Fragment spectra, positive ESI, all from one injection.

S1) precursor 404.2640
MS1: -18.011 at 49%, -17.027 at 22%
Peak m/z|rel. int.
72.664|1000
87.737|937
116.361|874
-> Best ion formula, uncertain: C20H38NO7+. A better scan would help confirm this. Some main peaks are unassigned, so the spectrum may be mixed. RT = 991 s Energy setting: 30.

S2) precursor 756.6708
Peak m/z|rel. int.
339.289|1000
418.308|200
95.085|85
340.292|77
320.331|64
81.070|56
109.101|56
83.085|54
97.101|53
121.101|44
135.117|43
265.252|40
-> Formula candidates: C45H90NO7+ (score 0.89, explains 83%). Assuming C45H90NO7+: peaks explained: 339.289 C21H39O3+, 320.331 C22H42N+, 135.117 C10H15+, 121.101 C9H13+, 109.101 C8H13+, 97.101 C7H13+, 95.085 C7H11+, 83.085 C6H11+, 81.070 C6H9+. The spectrum may be mixed. RT = 991 s Energy setting: 30.

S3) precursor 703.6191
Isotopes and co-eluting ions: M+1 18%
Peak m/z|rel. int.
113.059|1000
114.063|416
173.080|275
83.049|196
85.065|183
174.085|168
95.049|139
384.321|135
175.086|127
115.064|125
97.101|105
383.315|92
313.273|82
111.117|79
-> Fragments with one fitting formula: 113.059 C6H9O2+, 111.117 C8H15+, 97.101 C7H13+, 95.049 C6H7O+, 85.065 C5H9O+, 83.049 C5H7O+. RT = 991 s Energy setting: 30.

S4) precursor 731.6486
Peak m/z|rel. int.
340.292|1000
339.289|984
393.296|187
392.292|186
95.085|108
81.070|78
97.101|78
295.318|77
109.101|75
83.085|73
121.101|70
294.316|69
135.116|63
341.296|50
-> Fragments with one fitting formula: 135.116 C10H15+, 121.101 C9H13+, 109.101 C8H13+, 97.101 C7H13+, 95.085 C7H11+, 83.085 C6H11+, 81.070 C6H9+. The spectrum may be mixed. RT = 991 s Energy setting: 30.

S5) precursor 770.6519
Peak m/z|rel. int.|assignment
88.112|1000|C5H14N+
250.253|354|C17H32N+
268.262|46|C17H34NO+
590.589|34|
-> Likely the lipid HexCer 39:1;O2 (C45H87NO8, [M+H]+). (p = 0.89) The spectrum may be mixed. RT = 991 s Energy setting: 30.

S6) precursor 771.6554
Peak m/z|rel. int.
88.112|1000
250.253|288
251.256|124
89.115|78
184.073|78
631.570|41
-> Likely the lipid HexCer 39:1;O2 (C45H87NO8, [M+H]+). The selected precursor is its M+1 isotope peak. (p = 0.83) The spectrum may be mixed. RT = 991 s Energy setting: 30.

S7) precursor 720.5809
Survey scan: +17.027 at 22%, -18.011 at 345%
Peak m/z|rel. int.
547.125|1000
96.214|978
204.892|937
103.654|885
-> Best ion formula, uncertain: C40H81NO7P+. The selected precursor is its M+2 isotope peak. RT = 992 s Energy setting: 30.

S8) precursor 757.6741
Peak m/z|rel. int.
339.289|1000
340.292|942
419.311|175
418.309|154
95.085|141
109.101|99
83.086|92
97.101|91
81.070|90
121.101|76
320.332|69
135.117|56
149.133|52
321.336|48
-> Likely siloxane background ion. A better scan would help confirm this. (p = 0.93) The spectrum may be mixed. RT = 992 s Energy setting: 30.

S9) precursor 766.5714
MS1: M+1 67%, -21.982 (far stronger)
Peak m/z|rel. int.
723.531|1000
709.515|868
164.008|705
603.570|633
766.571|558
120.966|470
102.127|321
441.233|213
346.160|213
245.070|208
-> Best ion formula, uncertain: C42H82NNaO7P+. RT = 992 s Energy setting: 30.

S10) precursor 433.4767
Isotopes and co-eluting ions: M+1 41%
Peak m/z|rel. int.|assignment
97.101|1000|C7H13+
57.070|820|C4H9+
111.117|774|C8H15+
71.085|596|C5H11+
69.070|517|C5H9+
83.085|502|C6H11+
85.101|441|C6H13+
288.949|247|
59.061|235|
50.926|231|
277.001|210|
172.042|210|
114.072|208|
259.136|198|
-> Best ion formula, uncertain: C31H61+. A better scan would help confirm this. (p = 0.70). RT = 992 s Energy setting: 30.

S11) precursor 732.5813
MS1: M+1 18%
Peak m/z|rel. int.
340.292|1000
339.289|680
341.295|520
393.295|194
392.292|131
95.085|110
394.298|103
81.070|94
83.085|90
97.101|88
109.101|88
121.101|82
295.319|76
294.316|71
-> Best ion formula, uncertain: C41H81NO7P+. The selected precursor is its M+2 isotope peak. (p = 0.81). RT = 992 s Energy setting: 30.

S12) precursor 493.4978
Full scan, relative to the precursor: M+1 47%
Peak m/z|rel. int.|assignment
97.101|1000|C7H13+
59.060|791|
83.085|706|C6H11+
111.117|576|C8H15+
188.943|497|
78.096|459|
-> Best ion formula, uncertain: C33H65O2+. A better scan would help confirm this. (p = 0.73). RT = 992 s Energy setting: 30.

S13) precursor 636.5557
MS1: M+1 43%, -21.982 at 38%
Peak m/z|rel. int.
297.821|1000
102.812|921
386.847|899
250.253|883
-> The ion is C39H74NO5+. A better scan would help confirm this. Some main peaks are unassigned, so the spectrum may be mixed. RT = 992 s Energy setting: 30.

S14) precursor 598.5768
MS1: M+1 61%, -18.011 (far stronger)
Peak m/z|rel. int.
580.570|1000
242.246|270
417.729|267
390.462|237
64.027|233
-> Best ion formula, uncertain: C37H76NO4+. RT = 992 s Energy setting: 30.

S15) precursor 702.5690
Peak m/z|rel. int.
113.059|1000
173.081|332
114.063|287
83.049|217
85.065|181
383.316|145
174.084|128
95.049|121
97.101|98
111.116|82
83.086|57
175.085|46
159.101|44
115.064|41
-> Fragments with one fitting formula: 173.081 C8H13O4+, 113.059 C6H9O2+, 111.116 C8H15+, 97.101 C7H13+, 95.049 C6H7O+, 85.065 C5H9O+, 83.086 C6H11+, 83.049 C5H7O+. The spectrum may be mixed. RT = 992 s Energy setting: 30.

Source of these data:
Species: Caenorhabditis elegans
Instrument: Thermo Orbitrap ID-X Tribrid
Study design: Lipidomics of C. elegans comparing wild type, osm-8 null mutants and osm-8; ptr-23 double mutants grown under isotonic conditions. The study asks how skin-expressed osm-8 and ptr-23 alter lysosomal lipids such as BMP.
This injection: medium: NGM plates with OP50, 51 mM NaCl; genotype: wild type; material: whole worms (day 1 adults); time: day 1 adult; method: positive mode lipidomics, C18
Title: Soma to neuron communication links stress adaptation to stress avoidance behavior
